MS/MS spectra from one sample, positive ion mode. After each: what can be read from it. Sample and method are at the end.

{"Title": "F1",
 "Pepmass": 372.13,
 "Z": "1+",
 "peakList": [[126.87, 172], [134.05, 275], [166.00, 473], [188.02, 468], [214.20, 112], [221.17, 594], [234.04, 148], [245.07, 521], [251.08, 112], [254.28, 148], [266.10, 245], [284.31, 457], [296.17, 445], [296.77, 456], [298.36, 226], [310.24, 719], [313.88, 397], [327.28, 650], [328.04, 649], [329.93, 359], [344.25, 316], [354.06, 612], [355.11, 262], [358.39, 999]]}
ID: Ion formula C16H22NO9+; adduct and structure open. This ion alone may not settle the call. RT 17.9 min. Collision energy 35.

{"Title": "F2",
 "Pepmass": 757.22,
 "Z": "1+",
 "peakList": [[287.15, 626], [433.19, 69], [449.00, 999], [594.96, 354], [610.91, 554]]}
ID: Ion formula C33H41O20+; adduct and structure open. This scan alone may not settle the call. RT 17.2 min. Collision energy 35.

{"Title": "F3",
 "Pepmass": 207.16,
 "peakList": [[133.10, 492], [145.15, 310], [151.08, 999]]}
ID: Tentative composition C10H23O4+. This scan alone may not settle the call. RT 25.0 min. Collision energy 35.

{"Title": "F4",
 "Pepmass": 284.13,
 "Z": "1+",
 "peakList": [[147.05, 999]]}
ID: Reads as siloxane background ion. This scan alone may not settle the call. RT 25.7 min. Collision energy 35.

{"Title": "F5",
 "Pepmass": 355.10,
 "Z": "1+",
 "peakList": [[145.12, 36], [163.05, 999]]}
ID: Ion formula C16H19O9+; adduct and structure open. This scan alone may not settle the call. RT 17.9 min. Collision energy 35.

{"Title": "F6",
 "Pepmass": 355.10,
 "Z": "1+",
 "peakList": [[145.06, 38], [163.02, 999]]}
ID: [M+H]+ of C16H18O9; probably Chlorogenic Acid, O=C(C=Cc1ccc(O)c(O)c1)OC1CC(O)(C(=O)O)CC(O)C1O or a near isomer. This scan alone may not settle the call. RT 17.9 min. Collision energy 35.
Candidates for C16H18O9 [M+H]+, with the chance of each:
0.43 Chlorogenic Acid, O=C(C=Cc1ccc(O)c(O)c1)OC1CC(O)(C(=O)O)CC(O)C1O
0.10 Cryptochlorogenic acid, O=C(C=Cc1ccc(O)c(O)c1)OC1C(O)CC(O)(C(=O)O)CC1O
0.08 1-Caffeoylquinic acid, O=C(C=Cc1ccc(O)c(O)c1)OC1(C(=O)O)CC(O)C(O)C(O)C1
0.03 O=C(C=Cc1ccc(O)c(O)c1)OC1CC(O)C(C(=O)O)C(O)C1O
0.03 O=C(C=Cc1ccc(O)c(O)c1)OC(=O)C1(O)CC(O)C(O)C(O)C1
0.33 none of these

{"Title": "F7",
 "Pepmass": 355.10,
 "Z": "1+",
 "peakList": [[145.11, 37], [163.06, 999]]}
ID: [M+H]+ of C16H18O9; probably Chlorogenic Acid, O=C(C=Cc1ccc(O)c(O)c1)OC1CC(O)(C(=O)O)CC(O)C1O or a near isomer. This scan alone may not settle the call. RT 17.8 min. Collision energy 35.
Candidates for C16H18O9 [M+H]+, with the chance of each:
0.43 Chlorogenic Acid, O=C(C=Cc1ccc(O)c(O)c1)OC1CC(O)(C(=O)O)CC(O)C1O
0.10 Cryptochlorogenic acid, O=C(C=Cc1ccc(O)c(O)c1)OC1C(O)CC(O)(C(=O)O)CC1O
0.08 1-Caffeoylquinic acid, O=C(C=Cc1ccc(O)c(O)c1)OC1(C(=O)O)CC(O)C(O)C(O)C1
0.03 O=C(C=Cc1ccc(O)c(O)c1)OC1CC(O)C(C(=O)O)C(O)C1O
0.03 O=C(C=Cc1ccc(O)c(O)c1)OC(=O)C1(O)CC(O)C(O)C(O)C1
0.33 none of these

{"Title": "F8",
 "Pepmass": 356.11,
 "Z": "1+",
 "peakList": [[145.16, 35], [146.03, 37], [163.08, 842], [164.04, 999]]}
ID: Tentative composition C16H19O9+. The selected precursor is its M+1 isotope peak. RT 17.9 min. Collision energy 35.

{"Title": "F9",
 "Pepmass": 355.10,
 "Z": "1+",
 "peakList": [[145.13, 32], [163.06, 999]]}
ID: [M+H]+ of C16H18O9; probably Chlorogenic Acid, O=C(C=Cc1ccc(O)c(O)c1)OC1CC(O)(C(=O)O)CC(O)C1O or a near isomer. This scan alone may not settle the call. RT 18.0 min. Collision energy 35.
Candidates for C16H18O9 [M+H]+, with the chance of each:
0.43 Chlorogenic Acid, O=C(C=Cc1ccc(O)c(O)c1)OC1CC(O)(C(=O)O)CC(O)C1O
0.10 Cryptochlorogenic acid, O=C(C=Cc1ccc(O)c(O)c1)OC1C(O)CC(O)(C(=O)O)CC1O
0.08 1-Caffeoylquinic acid, O=C(C=Cc1ccc(O)c(O)c1)OC1(C(=O)O)CC(O)C(O)C(O)C1
0.03 O=C(C=Cc1ccc(O)c(O)c1)OC1CC(O)C(C(=O)O)C(O)C1O
0.03 O=C(C=Cc1ccc(O)c(O)c1)OC(=O)C1(O)CC(O)C(O)C(O)C1
0.33 none of these

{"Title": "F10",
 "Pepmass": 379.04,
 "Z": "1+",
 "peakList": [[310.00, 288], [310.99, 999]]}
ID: Reads as inorganic or metal-containing ion. This scan alone may not settle the call. RT 18.9 min. Collision energy 35.

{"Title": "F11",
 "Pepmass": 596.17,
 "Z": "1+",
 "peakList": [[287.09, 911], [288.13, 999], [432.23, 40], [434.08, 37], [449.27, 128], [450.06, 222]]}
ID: Tentative composition C27H31O15+. The selected precursor is its M+1 isotope peak. RT 21.1 min. Collision energy 35.

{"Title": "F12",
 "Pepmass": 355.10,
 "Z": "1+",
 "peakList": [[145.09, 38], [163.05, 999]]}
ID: Ion formula C16H19O9+; adduct and structure open. This scan alone may not settle the call. RT 18.0 min. Collision energy 35.

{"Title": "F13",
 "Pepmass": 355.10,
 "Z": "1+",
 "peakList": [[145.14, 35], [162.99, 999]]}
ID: Ion formula C16H19O9+; adduct and structure open. This scan alone may not settle the call. RT 17.8 min. Collision energy 35.

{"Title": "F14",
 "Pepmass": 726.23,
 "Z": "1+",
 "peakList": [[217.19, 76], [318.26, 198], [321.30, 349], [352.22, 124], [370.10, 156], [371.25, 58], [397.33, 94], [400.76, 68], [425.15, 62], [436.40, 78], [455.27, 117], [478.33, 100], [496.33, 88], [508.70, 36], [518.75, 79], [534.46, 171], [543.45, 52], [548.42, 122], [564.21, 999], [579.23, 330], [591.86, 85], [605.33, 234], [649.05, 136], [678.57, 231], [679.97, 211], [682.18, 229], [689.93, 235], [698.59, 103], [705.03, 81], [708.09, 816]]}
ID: Tentative composition C32H40NO18+. This ion alone may not settle the call. RT 17.9 min. Collision energy 35.

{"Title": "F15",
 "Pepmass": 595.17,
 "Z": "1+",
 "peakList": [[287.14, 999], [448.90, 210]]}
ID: Tentative composition C27H31O15+. This scan alone may not settle the call. RT 21.1 min. Collision energy 35.

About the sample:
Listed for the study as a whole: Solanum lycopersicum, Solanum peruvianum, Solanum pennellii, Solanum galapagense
Acquired on: LTQ-FT (Thermo Fisher Scientific)
Sample: organism: Solanum pimpinellifolium; tissue: fruit; cultivar: LA1589
Title: Comparison of fruit metabolites among tomato varieties 2
Accession: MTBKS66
